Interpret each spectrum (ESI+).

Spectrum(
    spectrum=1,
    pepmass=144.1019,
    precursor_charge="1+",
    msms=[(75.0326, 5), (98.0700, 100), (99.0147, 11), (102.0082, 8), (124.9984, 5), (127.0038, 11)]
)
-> Tentative composition C7H14NO2+. Some main peaks are unassigned, so the spectrum may be mixed. tR 8.9 min. CE 35.

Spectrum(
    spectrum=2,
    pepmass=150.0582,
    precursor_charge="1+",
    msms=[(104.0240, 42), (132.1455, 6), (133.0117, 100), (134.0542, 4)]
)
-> Composition C5H12NO2S+; not identified further. A better scan would help confirm this. Some main peaks are unassigned, so the spectrum may be mixed. tR 8.7 min. CE 35.

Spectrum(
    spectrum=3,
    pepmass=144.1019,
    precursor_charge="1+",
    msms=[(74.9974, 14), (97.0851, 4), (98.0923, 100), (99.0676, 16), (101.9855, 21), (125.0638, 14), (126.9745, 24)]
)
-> Tentative composition C7H14NO2+. Some main peaks are unassigned, so the spectrum may be mixed. tR 8.6 min. CE 35.

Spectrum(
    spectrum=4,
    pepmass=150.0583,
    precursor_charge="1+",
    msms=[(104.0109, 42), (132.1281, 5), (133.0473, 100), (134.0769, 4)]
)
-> Composition C5H12NO2S+; not identified further. A better scan would help confirm this. Some main peaks are unassigned, so the spectrum may be mixed. tR 8.7 min. CE 35.

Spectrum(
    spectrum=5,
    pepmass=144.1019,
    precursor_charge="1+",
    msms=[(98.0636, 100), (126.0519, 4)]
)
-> Composition C7H14NO2+; not identified further. Some main peaks are unassigned, so the spectrum may be mixed. tR 8.6 min. CE 35.

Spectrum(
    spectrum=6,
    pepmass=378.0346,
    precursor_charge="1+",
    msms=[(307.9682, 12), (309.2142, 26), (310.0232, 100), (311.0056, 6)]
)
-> Likely inorganic or metal-containing ion. A better scan would help confirm this. Confidence 0.78. tR 8.7 min. CE 35.

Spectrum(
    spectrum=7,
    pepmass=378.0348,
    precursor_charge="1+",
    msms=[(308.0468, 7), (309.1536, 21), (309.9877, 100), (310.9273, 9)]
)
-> Likely inorganic or metal-containing ion. Confidence 0.65. tR 8.8 min. CE 35.

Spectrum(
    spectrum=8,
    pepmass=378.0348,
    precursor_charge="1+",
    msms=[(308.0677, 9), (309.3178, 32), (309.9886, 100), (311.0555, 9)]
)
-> Likely inorganic or metal-containing ion. A better scan would help confirm this. Confidence 0.78. tR 8.6 min. CE 35.

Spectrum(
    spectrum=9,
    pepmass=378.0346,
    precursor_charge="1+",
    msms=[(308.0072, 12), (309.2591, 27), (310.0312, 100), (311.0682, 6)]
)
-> Likely inorganic or metal-containing ion. A better scan would help confirm this. Confidence 0.78. tR 8.7 min. CE 35.

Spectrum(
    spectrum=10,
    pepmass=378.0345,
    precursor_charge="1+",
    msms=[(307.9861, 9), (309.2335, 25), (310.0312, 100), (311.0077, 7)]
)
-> Likely inorganic or metal-containing ion. A better scan would help confirm this. Confidence 0.78. tR 8.9 min. CE 35.

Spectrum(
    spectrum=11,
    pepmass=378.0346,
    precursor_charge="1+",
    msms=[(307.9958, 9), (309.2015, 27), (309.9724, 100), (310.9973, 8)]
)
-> Likely inorganic or metal-containing ion. A better scan would help confirm this. Confidence 0.78. tR 8.7 min. CE 35.

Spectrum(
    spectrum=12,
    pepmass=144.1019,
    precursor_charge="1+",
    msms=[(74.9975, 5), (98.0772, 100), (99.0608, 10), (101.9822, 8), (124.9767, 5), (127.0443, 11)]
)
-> Tentative composition C7H14NO2+. Some main peaks are unassigned, so the spectrum may be mixed. tR 8.8 min. CE 35.

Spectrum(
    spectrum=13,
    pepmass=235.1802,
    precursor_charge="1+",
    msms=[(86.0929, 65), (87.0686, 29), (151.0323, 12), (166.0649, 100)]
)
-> Tentative composition C14H23N2O+. Some main peaks are unassigned, so the spectrum may be mixed. tR 8.7 min. CE 35.

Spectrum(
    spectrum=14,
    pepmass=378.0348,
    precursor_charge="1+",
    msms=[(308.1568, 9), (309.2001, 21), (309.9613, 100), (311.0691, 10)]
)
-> Likely inorganic or metal-containing ion. Confidence 0.80. tR 8.8 min. CE 35.

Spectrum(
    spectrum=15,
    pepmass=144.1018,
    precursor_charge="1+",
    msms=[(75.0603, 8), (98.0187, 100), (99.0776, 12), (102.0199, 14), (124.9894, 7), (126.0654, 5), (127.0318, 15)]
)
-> Tentative composition C7H14NO2+. A better scan would help confirm this. Some main peaks are unassigned, so the spectrum may be mixed. tR 8.7 min. CE 35.

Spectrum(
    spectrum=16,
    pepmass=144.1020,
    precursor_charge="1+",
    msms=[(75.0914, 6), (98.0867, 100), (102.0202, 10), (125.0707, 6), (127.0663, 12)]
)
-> Tentative composition C7H14NO2+. Some main peaks are unassigned, so the spectrum may be mixed. tR 8.8 min. CE 35.

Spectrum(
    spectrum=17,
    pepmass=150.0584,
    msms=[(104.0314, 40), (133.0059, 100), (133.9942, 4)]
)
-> Composition C5H12NO2S+; not identified further. A better scan would help confirm this. Some main peaks are unassigned, so the spectrum may be mixed. tR 8.8 min. CE 35.

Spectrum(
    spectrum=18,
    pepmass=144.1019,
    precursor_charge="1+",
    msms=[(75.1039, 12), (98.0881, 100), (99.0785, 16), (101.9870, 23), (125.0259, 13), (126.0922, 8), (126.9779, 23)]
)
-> Tentative composition C7H14NO2+. Some main peaks are unassigned, so the spectrum may be mixed. tR 8.6 min. CE 35.

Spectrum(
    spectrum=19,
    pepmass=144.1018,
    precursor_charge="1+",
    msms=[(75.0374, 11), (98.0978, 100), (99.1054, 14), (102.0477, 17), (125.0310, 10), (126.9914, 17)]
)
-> Tentative composition C7H14NO2+. Confidence 0.85. tR 8.7 min. CE 35.
Annotated peaks: m/z 98.0978 C6H12N+

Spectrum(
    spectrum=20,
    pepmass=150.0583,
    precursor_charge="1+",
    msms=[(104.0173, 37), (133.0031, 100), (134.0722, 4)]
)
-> Composition C5H12NO2S+; not identified further. A better scan would help confirm this. Some main peaks are unassigned, so the spectrum may be mixed. tR 8.9 min. CE 35.

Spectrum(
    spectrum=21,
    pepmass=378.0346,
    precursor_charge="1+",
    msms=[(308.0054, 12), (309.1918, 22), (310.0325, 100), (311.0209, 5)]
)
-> Likely inorganic or metal-containing ion. A better scan would help confirm this. Confidence 0.78. tR 8.9 min. CE 35.

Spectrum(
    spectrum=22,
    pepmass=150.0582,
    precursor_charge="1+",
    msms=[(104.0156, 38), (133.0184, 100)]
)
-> Composition C5H12NO2S+; not identified further. A better scan would help confirm this. tR 8.9 min. CE 35.

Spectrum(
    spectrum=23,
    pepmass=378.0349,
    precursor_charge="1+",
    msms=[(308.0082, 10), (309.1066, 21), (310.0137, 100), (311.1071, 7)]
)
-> Likely inorganic or metal-containing ion. A better scan would help confirm this. Confidence 0.78. tR 8.6 min. CE 35.

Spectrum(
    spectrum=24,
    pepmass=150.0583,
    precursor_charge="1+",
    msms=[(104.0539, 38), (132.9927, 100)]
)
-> Tentative composition C5H12NO2S+. Some main peaks are unassigned, so the spectrum may be mixed. tR 8.8 min. CE 35.

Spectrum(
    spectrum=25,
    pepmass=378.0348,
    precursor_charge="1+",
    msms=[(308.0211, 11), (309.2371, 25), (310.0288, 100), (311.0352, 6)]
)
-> Likely inorganic or metal-containing ion. A better scan would help confirm this. Confidence 0.78. tR 8.9 min. CE 35.

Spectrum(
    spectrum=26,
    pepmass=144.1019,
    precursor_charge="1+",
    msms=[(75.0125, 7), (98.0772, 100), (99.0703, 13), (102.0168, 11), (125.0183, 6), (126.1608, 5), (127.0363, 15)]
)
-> Tentative composition C7H14NO2+. Some main peaks are unassigned, so the spectrum may be mixed. tR 8.8 min. CE 35.

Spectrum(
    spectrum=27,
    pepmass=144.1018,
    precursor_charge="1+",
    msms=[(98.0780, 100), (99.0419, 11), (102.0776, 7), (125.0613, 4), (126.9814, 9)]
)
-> Tentative composition C7H14NO2+. Some main peaks are unassigned, so the spectrum may be mixed. tR 8.9 min. CE 35.

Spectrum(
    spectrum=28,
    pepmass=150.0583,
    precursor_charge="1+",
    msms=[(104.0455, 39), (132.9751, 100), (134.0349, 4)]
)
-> Composition C5H12NO2S+; not identified further. A better scan would help confirm this. Some main peaks are unassigned, so the spectrum may be mixed. tR 8.9 min. CE 35.

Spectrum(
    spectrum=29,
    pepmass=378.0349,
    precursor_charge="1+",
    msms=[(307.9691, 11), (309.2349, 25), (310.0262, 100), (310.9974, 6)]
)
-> Likely inorganic or metal-containing ion. A better scan would help confirm this. Confidence 0.78. tR 8.8 min. CE 35.

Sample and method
Listed for the study as a whole: Jatropha curcas, blank sample
Mass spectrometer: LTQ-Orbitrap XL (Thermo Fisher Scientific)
Run details: isolate: KDRI2022_SE15_JC0001; tissue: fruit; dev stage: stage 1 (female flower-buds)
Title: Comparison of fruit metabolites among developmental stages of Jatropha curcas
